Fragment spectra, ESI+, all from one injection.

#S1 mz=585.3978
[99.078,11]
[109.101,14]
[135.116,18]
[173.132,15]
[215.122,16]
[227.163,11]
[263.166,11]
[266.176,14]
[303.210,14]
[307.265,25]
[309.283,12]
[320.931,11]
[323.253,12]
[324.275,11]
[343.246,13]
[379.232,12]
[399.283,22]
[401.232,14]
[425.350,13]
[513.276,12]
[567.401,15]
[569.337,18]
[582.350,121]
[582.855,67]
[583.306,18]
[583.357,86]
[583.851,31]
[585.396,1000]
Small ions: 173.132 C13H17+, 135.116 C10H15+, 109.101 C8H13+. Formula: undetermined. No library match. It comes off at 361 s.

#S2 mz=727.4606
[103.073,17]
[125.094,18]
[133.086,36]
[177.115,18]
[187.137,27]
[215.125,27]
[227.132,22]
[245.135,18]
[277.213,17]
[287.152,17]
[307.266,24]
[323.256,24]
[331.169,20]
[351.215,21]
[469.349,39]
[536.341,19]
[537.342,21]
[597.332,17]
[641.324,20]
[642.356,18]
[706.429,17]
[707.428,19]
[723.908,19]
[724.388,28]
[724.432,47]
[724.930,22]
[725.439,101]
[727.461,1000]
Best ion formula, uncertain: C39H67O12+. This scan alone may not settle the call. It comes off at 372 s.

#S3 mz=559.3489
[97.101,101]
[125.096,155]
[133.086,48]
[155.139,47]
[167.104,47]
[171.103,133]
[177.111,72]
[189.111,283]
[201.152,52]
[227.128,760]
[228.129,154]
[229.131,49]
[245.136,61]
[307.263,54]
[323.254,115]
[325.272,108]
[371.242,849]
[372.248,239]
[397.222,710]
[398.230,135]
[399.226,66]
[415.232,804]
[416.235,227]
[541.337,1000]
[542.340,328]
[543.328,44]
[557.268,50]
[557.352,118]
Best ion formula, uncertain: C29H51O10+. It comes off at 370 s.
Assigned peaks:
97.101 C7H13+
125.096 C8H13O+
133.086 C6H13O3+
177.111 C8H17O4+
189.111 C9H17O4+
227.128 C12H19O4+
307.263 C20H35O2+
325.272 C20H37O3+
371.242 C20H35O6+
397.222 C21H33O7+
398.230 C21H34O7+•
415.232 C21H35O8+
541.337 C29H49O9+ (H2O lost)

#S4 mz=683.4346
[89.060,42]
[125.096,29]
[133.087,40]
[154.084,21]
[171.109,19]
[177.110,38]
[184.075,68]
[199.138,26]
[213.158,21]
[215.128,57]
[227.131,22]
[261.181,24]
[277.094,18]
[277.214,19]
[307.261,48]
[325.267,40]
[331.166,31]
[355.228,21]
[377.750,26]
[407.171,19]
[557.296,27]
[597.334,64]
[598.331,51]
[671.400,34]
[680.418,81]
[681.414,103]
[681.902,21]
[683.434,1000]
Small ions: 125.096 C8H13O+, 89.060 C4H9O2+. Often a marker: 89.060 (polyethylene glycol unit); isomers are possible. Formula: undetermined. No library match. It comes off at 372 s.

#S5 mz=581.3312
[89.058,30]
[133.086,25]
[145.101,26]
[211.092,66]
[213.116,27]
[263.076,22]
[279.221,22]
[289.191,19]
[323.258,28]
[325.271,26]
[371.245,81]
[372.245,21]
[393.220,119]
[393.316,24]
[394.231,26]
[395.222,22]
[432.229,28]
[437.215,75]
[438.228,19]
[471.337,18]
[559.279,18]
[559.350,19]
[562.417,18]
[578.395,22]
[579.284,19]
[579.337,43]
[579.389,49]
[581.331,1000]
Best ion formula, uncertain: C29H50NaO10+. This scan alone may not settle the call. It comes off at 370 s.

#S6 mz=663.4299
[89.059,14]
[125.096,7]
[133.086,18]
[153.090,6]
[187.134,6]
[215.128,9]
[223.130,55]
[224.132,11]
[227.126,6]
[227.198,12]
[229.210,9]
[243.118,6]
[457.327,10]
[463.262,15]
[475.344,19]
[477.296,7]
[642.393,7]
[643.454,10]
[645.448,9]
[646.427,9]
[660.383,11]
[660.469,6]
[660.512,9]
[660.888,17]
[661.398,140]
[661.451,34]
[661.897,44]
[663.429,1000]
Best ion formula, uncertain: C32H64NaO12+. Another ion of the same compound would help confirm this. It comes off at 366 s.

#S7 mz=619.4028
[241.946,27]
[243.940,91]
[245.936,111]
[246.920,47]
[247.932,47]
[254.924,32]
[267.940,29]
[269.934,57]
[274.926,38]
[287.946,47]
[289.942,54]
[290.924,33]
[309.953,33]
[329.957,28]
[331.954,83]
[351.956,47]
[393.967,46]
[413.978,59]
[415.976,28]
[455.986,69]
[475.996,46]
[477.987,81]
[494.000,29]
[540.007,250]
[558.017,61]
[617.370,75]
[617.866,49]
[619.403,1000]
Best ion formula, uncertain: C30H60NaO11+. This scan alone may not settle the call. It comes off at 367 s.

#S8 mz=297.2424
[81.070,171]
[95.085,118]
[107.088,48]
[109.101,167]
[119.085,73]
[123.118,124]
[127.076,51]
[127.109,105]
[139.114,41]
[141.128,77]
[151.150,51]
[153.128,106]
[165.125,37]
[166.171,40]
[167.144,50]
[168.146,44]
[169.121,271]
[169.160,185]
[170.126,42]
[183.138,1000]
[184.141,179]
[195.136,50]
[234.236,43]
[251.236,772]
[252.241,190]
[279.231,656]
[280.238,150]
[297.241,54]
Ion C18H33O3+, likely [M+H]+ of C18H32O3; structure open. Confidence 0.87. It comes off at 371 s.
Assigned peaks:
81.070 C6H9+
95.085 C7H11+
109.101 C8H13+
119.085 C9H11+
127.076 C7H11O2+
141.128 C9H17O+
153.128 C10H17O+
167.144 C11H19O+
169.121 C10H17O2+
183.138 C11H19O2+
251.236 C17H31O+ (CH2O2 lost)
279.231 C18H31O2+ (H2O lost)
297.241 C18H33O3+ (precursor)

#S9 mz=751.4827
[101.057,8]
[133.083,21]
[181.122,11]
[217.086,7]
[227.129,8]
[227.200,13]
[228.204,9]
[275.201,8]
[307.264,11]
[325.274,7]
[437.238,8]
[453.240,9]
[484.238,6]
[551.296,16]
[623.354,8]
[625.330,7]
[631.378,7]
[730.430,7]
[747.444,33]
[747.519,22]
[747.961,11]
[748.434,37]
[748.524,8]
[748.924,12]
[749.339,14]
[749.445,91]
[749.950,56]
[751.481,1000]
Best ion formula, uncertain: C36H72NaO14+. This scan alone may not settle the call. It comes off at 364 s.

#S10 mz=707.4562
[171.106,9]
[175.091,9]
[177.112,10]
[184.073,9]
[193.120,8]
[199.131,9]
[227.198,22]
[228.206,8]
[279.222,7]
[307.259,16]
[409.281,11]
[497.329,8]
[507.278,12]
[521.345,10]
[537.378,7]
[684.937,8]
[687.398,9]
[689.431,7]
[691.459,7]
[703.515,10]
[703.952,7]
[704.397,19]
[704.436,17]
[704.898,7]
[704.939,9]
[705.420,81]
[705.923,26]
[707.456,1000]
Best ion formula, uncertain: C34H68NaO13+. This scan alone may not settle the call. It comes off at 365 s.

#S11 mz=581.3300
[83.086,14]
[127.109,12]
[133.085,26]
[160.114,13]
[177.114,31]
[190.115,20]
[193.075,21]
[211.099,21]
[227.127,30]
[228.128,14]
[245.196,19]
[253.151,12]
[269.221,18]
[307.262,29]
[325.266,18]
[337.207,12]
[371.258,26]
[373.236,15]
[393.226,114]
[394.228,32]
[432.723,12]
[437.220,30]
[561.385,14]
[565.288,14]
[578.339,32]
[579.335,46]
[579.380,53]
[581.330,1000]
Ion formula C29H50NaO10+; adduct and structure open. This scan alone may not settle the call. It comes off at 369 s.

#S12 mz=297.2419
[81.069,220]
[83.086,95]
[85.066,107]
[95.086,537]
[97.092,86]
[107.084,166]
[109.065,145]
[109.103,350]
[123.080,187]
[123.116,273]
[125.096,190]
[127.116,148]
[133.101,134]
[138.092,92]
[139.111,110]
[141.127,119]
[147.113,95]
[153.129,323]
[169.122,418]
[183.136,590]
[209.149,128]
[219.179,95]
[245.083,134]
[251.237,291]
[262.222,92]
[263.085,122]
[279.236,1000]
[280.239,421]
Ion formula C18H33O3+; adduct and structure open. It comes off at 370 s.

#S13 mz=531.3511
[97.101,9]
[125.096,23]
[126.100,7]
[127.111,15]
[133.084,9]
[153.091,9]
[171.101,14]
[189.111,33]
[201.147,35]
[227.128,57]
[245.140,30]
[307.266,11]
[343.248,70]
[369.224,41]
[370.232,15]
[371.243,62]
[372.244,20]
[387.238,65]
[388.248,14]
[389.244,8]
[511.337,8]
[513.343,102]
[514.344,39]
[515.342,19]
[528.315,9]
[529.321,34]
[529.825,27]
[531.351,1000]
Best ion formula, uncertain: C28H51O9+. It comes off at 367 s.
Assigned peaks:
97.101 C7H13+
125.096 C8H13O+
127.111 C8H15O+
153.091 C9H13O2+
171.101 C9H15O3+
189.111 C9H17O4+
201.147 C11H21O3+
227.128 C12H19O4+
343.248 C19H35O5+
371.243 C20H35O6+
387.238 C20H35O7+
513.343 C28H49O8+ (H2O lost)
531.351 C28H51O9+ (precursor)

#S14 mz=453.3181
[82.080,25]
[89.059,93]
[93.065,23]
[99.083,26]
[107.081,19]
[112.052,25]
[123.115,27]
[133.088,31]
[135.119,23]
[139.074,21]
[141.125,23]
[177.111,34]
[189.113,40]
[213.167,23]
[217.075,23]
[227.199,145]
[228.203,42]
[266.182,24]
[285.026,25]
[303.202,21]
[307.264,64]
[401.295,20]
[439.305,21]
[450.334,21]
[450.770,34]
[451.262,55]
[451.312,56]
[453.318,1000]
Best ion formula, uncertain: C24H46NaO6+. This scan alone may not settle the call. It comes off at 362 s.

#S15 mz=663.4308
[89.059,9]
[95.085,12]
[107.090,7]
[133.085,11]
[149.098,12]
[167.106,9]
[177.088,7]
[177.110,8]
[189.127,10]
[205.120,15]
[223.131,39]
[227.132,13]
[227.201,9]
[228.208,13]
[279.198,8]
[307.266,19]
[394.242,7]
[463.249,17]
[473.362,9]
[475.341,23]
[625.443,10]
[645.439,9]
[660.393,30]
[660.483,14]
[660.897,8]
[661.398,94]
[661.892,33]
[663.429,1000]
Best ion formula, uncertain: C32H64NaO12+. Another ion of the same compound would help confirm this. It comes off at 365 s.

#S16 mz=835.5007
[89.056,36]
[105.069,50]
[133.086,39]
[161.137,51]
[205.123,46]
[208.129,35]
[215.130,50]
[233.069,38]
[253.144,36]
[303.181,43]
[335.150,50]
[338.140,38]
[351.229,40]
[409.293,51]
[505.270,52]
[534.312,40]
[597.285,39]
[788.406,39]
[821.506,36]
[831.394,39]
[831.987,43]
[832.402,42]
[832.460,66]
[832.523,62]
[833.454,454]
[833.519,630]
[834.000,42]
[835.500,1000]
Small ions: 133.086 C6H13O3+, 105.069 C8H9+. Formula: undetermined. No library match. It comes off at 361 s.

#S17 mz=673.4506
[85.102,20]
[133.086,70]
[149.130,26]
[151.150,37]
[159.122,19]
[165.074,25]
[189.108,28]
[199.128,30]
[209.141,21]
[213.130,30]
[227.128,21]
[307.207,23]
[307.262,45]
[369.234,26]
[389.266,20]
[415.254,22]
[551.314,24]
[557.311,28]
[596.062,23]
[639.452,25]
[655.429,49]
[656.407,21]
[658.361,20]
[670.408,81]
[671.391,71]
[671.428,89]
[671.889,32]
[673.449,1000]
Small ions: 133.086 C6H13O3+. Often a marker: 133.086 (polyethylene glycol unit); isomers are possible. Formula: undetermined. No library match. It comes off at 363 s.

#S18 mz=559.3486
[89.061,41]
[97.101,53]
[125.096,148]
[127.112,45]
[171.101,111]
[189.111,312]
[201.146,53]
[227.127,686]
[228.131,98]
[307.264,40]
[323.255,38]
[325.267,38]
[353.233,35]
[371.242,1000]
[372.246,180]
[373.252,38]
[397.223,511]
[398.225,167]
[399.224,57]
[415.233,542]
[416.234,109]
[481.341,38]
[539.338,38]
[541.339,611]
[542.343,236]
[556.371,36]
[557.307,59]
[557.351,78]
Best ion formula, uncertain: C29H51O10+. It comes off at 369 s.
Assigned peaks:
97.101 C7H13+
125.096 C8H13O+
127.112 C8H15O+
171.101 C9H15O3+
189.111 C9H17O4+
227.127 C12H19O4+
371.242 C20H35O6+
397.223 C21H33O7+
415.233 C21H35O8+
541.339 C29H49O9+ (H2O lost)

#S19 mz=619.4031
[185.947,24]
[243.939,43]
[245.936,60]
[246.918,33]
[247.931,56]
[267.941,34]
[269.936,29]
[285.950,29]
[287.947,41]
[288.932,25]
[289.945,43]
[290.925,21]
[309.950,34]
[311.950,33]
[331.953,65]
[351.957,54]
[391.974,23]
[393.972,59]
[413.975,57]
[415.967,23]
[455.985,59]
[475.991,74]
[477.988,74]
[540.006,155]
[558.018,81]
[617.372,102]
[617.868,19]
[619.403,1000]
Best ion formula, uncertain: C30H60NaO11+. This scan alone may not settle the call. It comes off at 366 s.
